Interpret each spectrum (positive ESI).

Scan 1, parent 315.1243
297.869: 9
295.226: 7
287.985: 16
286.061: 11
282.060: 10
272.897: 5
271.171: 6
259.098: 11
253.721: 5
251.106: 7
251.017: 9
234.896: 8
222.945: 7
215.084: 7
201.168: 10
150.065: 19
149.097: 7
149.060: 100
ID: Likely Diethylene glycol dibenzoate, O=C(OCCOCCOC(=O)c1ccccc1)c1ccccc1 (C18H18O5, [M+H]+). This scan alone may not settle the call. Estimated probability 0.76. RT = 5.8 min.
Ranked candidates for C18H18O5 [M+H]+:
- Diethylene glycol dibenzoate, O=C(OCCOCCOC(=O)c1ccccc1)c1ccccc1 0.76
- not listed 0.24
Annotated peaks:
- 259.098 C15H15O4+ (C3H4O lost)
- 251.106 C17H15O2+ (CH2O2 + H2O lost)
- 215.084 C17H11+
- 149.097 C10H13O+
- 149.060 C9H9O2+

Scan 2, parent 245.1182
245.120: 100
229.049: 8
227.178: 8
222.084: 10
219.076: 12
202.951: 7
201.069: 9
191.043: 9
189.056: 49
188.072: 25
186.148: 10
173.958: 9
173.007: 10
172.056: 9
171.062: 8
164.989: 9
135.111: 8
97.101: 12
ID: Mass differences fit C4H8 to 189.056. Small ions: 97.101 C7H13+. RT = 6.3 min

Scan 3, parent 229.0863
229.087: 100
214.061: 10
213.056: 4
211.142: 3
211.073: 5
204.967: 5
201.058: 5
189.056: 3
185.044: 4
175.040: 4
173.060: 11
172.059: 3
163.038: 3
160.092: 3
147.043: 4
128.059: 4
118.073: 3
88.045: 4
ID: Ion formula C14H13O3+; adduct and structure open. RT = 6.2 min

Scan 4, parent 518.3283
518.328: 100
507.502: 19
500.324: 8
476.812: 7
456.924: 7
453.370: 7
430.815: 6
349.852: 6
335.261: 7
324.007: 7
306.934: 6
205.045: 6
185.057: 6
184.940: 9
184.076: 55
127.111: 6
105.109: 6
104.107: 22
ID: A weak lead: LPC 18:3, C26H48NO7P, [M+H]+. This scan alone may not settle the call. Estimated probability 0.54. RT = 6.5 min.
Annotated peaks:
- 518.328 C26H49NO7P+ precursor
- 185.057 C5H14O5P+
- 184.076 C12H10NO+
- 127.111 C8H15O+
- 104.107 C5H14NO+

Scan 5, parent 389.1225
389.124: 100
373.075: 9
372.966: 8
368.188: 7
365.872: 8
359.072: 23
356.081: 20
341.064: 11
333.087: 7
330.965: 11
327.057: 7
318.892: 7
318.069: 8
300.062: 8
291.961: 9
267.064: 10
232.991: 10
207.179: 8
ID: Ion formula C20H21O8+; adduct and structure open. This scan alone may not settle the call. RT = 5.9 min

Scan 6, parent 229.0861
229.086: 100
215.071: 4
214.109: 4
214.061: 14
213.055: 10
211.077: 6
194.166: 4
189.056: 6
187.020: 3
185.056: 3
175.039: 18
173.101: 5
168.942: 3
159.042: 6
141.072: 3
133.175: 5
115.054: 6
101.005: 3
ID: Ion formula C14H13O3+; adduct and structure open. RT = 5.9 min

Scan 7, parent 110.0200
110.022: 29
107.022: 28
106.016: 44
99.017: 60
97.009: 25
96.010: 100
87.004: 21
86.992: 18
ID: Likely magnesium adduct ion: MgC2H7O2Na+. This scan alone may not settle the call. Estimated probability 0.79. RT = 5.9 min

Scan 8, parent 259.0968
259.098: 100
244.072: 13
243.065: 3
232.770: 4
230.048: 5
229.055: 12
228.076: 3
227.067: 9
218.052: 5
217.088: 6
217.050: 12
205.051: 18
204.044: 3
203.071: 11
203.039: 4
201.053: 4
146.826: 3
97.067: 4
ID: Ion formula C15H15O4+; adduct and structure open. RT = 6.0 min

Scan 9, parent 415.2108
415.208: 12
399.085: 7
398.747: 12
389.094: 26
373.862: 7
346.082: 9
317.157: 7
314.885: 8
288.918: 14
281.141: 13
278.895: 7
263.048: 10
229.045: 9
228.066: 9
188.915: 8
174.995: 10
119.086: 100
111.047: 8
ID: Ion C24H31O6+, likely [M+H]+ of C24H30O6; structure open. This scan alone may not settle the call. Estimated probability 0.73. RT = 5.8 min.
Annotated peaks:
- 415.208 C24H31O6+ precursor
- 119.086 C9H11+

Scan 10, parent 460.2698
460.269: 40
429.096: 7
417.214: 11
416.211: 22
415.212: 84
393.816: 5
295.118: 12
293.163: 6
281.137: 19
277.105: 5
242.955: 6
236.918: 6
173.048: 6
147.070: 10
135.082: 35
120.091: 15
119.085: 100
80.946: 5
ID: Mass differences fit C2H7N to 415.212. Small ions: 119.085 C9H11+. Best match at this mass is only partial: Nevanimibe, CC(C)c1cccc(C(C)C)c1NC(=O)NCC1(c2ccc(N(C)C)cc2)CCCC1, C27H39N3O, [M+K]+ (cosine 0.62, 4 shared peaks). RT = 6.1 min

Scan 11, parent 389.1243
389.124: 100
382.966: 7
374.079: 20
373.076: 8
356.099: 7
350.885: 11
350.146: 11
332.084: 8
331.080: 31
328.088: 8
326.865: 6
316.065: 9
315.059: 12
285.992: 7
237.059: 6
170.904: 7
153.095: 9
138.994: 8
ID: Ion formula C20H21O8+; adduct and structure open. This scan alone may not settle the call. RT = 5.9 min

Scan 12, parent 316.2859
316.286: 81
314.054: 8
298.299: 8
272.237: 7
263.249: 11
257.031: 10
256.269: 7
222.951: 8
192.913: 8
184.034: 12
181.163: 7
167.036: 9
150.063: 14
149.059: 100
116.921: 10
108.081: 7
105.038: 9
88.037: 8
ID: Ion formula C18H38NO3+; adduct and structure open. This scan alone may not settle the call. RT = 6.0 min

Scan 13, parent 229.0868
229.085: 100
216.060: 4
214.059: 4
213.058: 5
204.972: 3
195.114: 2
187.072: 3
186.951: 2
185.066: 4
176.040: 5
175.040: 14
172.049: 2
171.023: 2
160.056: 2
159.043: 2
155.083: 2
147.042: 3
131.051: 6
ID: Best ion formula, uncertain: C14H13O3+. RT = 6.6 min

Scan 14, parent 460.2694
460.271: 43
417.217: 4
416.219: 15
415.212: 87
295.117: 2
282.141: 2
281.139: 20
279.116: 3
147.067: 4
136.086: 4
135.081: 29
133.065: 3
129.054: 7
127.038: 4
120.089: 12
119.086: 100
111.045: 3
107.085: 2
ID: Best ion formula, uncertain: C26H38NO6+. Estimated probability 0.59. RT = 6.1 min.
Annotated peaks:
- 460.271 C26H38NO6+ precursor
- 415.212 C24H31O6+ (C2H7N lost)
- 281.139 C15H21O5+
- 135.081 C9H11O+
- 129.054 C6H9O3+
- 119.086 C9H11+

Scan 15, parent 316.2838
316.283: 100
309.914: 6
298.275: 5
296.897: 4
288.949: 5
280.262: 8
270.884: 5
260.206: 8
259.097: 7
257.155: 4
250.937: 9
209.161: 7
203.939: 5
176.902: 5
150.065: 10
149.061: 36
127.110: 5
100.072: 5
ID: Best ion formula, uncertain: C18H38NO3+. RT = 6.0 min

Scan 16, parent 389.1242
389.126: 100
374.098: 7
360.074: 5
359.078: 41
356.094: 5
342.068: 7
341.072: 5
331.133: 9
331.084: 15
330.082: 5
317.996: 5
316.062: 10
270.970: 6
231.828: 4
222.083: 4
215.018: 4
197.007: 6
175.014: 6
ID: Ion C20H21O8+, likely [M+H]+ of C20H20O8; structure open. Estimated probability 0.87. RT = 6.0 min.
Ranked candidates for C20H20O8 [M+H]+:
- 5-Demethylnobiletin, COc1ccc(-c2cc(=O)c3c(O)c(OC)c(OC)c(OC)c3o2)cc1OC 0.07
- 5-Hydroxyauranetin, COc1ccc(-c2oc3c(OC)c(OC)c(OC)c(O)c3c(=O)c2OC)cc1 0.04
- not listed 0.89
Annotated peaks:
- 389.126 C20H21O8+ precursor
- 359.078 C18H15O8+ (C2H6 lost)
- 331.084 C17H15O7+ (C3H6O lost)
- 215.018 C8H7O7+
- 197.007 C8H5O6+

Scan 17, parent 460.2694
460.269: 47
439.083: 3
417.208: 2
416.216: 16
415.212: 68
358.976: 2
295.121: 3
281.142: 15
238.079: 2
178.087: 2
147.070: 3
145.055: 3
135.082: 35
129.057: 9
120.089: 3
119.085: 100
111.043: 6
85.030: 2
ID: Best ion formula, uncertain: C26H38NO6+. Estimated probability 0.59. RT = 6.1 min.
Annotated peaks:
- 460.269 C26H38NO6+ precursor
- 415.212 C24H31O6+ (C2H7N lost)
- 119.085 C9H11+
- 111.043 C6H7O2+

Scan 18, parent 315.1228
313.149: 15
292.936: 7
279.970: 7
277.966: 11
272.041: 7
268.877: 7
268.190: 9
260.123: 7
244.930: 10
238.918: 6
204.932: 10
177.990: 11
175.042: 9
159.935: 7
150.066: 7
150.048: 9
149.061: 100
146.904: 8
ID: Likely Diethylene glycol dibenzoate, O=C(OCCOCCOC(=O)c1ccccc1)c1ccccc1 (C18H18O5, [M+H]+). This scan alone may not settle the call. Estimated probability 0.76. RT = 6.4 min.
Ranked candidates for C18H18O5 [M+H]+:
- Diethylene glycol dibenzoate, O=C(OCCOCCOC(=O)c1ccccc1)c1ccccc1 0.76
- not listed 0.24
Annotated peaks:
- 149.061 C9H9O2+

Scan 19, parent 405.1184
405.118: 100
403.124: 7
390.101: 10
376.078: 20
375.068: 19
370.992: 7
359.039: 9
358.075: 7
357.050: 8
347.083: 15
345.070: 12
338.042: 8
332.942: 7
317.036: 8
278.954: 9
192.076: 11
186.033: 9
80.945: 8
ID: Ion formula C20H21O9+; adduct and structure open. This scan alone may not settle the call. RT = 5.9 min

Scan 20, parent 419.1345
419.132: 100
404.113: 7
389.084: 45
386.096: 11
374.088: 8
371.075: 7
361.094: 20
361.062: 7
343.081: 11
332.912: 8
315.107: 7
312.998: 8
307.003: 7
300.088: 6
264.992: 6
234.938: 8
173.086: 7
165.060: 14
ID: Ion C21H23O9+, likely [M+H]+ of C21H22O9; structure open. Class: Flavonoids. Estimated probability 0.87. RT = 5.7 min.
Ranked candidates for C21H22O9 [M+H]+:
- Natsudaidain, COc1ccc(-c2oc3c(OC)c(OC)c(OC)c(OC)c3c(=O)c2O)cc1OC 0.32
- 8-Hydroxy-3,5,7,3',4',5'-hexamethoxyflavone, COc1cc(-c2oc3c(O)c(OC)cc(OC)c3c(=O)c2OC)cc(OC)c1OC 0.06
- not listed 0.62
Annotated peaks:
- 419.132 C21H23O9+ precursor
- 389.084 C19H17O9+ (C2H6 lost)
- 371.075 C19H15O8+ (C2H8O lost)
- 361.094 C18H17O8+ (C3H6O lost)
- 343.081 C18H15O7+ (C3H8O2 lost)
- 315.107 C14H19O8+

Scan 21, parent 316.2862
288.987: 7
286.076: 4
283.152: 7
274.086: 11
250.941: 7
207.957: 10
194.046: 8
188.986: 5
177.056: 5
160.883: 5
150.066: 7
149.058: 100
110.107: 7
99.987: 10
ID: Ion formula C18H38NO3+; adduct and structure open. This scan alone may not settle the call. RT = 6.0 min

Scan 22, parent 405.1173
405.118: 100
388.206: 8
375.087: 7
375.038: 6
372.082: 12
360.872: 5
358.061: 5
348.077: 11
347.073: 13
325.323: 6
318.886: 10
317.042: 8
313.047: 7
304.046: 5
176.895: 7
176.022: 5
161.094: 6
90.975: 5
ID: Ion formula C20H21O9+; adduct and structure open. This scan alone may not settle the call. RT = 6.0 min

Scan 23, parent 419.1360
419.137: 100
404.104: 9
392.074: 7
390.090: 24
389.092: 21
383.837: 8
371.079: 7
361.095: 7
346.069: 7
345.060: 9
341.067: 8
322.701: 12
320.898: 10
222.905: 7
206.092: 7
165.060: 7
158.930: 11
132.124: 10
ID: Ion formula C21H23O9+; adduct and structure open. This scan alone may not settle the call. RT = 6.3 min

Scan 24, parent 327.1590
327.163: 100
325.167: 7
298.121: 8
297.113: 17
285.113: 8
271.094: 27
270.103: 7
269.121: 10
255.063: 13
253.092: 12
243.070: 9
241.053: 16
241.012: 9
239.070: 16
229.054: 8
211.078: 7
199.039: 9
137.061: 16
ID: Mass differences fit C3H6 to 285.113, C4H8 to 271.094. RT = 6.0 min

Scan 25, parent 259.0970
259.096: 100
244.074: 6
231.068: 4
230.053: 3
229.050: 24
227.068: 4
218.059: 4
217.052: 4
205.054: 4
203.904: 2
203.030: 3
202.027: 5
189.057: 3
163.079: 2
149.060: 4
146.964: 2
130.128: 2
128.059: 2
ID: Ion C15H15O4+, likely [M+H]+ of C15H14O4; structure open. Estimated probability 0.84. RT = 6.5 min.
Ranked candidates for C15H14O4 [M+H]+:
- 5-Methoxyseselin, COc1cc2c(c3oc(=O)ccc13)C=CC(C)(C)O2 0.07
- Alloxanthoxyletin, COc1cc2oc(=O)ccc2c2c1C=CC(C)(C)O2 0.07
- Xanthoxyletin, COc1c2c(cc3oc(=O)ccc13)OC(C)(C)C=C2 0.06
- 4-methoxy-8,8-dimethylpyrano[2,3-f]chromen-2-one, COc1cc(=O)oc2c3c(ccc12)OC(C)(C)C=C3 0.04
- not listed 0.76
Annotated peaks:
- 259.096 C15H15O4+ precursor
- 229.050 C13H9O4+ (C2H6 lost)
- 227.068 C14H11O3+ (CH4O lost)
- 149.060 C9H9O2+

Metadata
Sample origin: Citrus sinensis
Mass spectrometer: maXis 4G
Preparation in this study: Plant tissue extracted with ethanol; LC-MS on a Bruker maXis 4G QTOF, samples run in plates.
Run details: health: Sick; hlb disease rating: 3; strain: Valencia; material: Budwood; genotype: rootstock: Swingle
Study: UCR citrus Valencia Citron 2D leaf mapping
